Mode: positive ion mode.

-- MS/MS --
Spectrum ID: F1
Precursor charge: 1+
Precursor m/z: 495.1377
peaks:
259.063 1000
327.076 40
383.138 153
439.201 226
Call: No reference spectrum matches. Tentative formulas, best first: C20H28N2NaO9S+, score 0.12. Eluted at 88.1 min.

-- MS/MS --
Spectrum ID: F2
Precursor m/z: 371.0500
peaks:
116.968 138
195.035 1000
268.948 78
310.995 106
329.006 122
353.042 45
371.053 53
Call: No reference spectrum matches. Tentative formulas, best first: C15H16FN2O4S2+, score 0.36. Eluted at 84.6 min.

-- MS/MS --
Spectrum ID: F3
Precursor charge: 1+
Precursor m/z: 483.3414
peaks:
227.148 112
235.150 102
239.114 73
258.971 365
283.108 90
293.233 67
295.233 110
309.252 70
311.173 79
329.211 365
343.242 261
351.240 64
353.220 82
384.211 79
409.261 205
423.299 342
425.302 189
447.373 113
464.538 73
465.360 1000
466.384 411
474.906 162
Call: Best ion formula, uncertain: C29H48NaO4+. This ion alone may not settle the call. Eluted at 81.0 min.

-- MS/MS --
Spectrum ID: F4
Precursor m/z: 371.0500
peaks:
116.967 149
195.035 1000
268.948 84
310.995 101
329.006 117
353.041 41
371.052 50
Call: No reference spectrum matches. Tentative formulas, best first: C15H16FN2O4S2+, score 0.44. Eluted at 82.6 min.

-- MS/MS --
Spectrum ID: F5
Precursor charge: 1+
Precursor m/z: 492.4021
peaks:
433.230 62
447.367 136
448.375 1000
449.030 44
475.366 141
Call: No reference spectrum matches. Tentative formulas, best first: C30H54NO4+, score 0.78. Top candidate: [M+H]+ of C30H53NO4. Eluted at 86.3 min.

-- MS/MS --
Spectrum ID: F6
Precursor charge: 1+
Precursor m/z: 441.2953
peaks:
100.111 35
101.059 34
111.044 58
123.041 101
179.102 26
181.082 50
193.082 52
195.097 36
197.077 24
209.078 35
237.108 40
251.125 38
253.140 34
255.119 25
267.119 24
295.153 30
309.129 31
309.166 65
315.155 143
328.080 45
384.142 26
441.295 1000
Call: Best ion formula, uncertain: C26H42NaO4+. Class: Benzene and substituted derivatives. (p = 0.84). Eluted at 90.0 min.
Chance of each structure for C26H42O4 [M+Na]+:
- 38% Diisononyl phthalate, CC(C)CCCCCCOC(=O)c1ccccc1C(=O)OCCCCCCC(C)C
- 6% Bis(3,5,5-trimethylhexyl) phthalate, CC(CCOC(=O)c1ccccc1C(=O)OCCC(C)CC(C)(C)C)CC(C)(C)C
- 56% none of these

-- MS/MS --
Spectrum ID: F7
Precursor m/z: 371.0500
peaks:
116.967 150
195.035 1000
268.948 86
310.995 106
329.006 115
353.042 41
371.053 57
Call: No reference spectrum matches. Tentative formulas, best first: C15H16FN2O4S2+, score 0.33. Eluted at 81.6 min.

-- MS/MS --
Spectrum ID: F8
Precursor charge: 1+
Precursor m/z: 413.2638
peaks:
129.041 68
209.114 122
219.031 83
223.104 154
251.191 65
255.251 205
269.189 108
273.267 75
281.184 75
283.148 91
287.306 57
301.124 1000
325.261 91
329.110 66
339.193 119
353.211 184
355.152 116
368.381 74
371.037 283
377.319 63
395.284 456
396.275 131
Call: Best ion formula, uncertain: C24H38NaO4+. Eluted at 87.9 min.

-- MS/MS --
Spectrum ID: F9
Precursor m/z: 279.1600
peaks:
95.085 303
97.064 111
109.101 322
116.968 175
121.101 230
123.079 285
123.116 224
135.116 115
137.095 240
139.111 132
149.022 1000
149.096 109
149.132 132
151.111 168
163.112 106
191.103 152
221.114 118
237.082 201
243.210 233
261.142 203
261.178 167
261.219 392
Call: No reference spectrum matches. No formula scored well. Fragments with one fitting formula: 151.111 C10H15O+, 123.116 C9H15+, 121.101 C9H13+, 109.101 C8H13+, 95.085 C7H11+. Eluted at 85.8 min.

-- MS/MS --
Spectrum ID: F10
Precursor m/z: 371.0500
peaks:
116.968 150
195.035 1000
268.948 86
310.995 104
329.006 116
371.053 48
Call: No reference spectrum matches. Tentative formulas, best first: C15H16FN2O4S2+, score 0.33. Eluted at 85.7 min.

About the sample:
Source: Mus musculus
MS platform: LTQ Orbitrap Velos
Study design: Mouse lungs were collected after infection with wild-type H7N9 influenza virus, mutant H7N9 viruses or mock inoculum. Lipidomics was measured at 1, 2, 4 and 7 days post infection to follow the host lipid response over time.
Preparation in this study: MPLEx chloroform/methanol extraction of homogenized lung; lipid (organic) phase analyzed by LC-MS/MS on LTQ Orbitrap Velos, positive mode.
Material: lung
Time: 4 days
Method: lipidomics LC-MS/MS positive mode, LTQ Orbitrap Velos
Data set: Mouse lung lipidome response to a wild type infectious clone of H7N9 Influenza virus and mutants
Keywords: omics, lipidomics, H7N9
